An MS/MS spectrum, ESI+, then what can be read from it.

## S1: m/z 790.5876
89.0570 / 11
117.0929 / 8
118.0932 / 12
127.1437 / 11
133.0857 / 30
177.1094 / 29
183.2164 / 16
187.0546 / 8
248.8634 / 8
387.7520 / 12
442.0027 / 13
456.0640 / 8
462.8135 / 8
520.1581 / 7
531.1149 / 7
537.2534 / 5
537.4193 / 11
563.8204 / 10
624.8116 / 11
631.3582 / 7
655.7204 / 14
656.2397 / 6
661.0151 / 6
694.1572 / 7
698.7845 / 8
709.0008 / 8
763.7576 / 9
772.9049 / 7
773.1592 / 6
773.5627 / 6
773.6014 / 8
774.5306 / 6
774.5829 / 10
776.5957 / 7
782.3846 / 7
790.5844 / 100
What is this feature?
Ion formula probably C39H84NO14+. This spectrum alone may not be enough to confirm it. It comes off at 6.8 min.

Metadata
Organism listed for the study: Homo sapiens
Acquired on: maXis
Study design: Personal beauty products brought in by volunteers were analysed by LC-MS/MS to catalogue ingredients that later appear on skin. The products were sampled before the study (T0) and when volunteers returned to their normal routine (weeks 7-9). Each run is one product from one volunteer.
Method: UPLC-Q-TOF maXis positive mode
Material: personal beauty product
Title: Personal Beauty products used during T0 and T7-T9
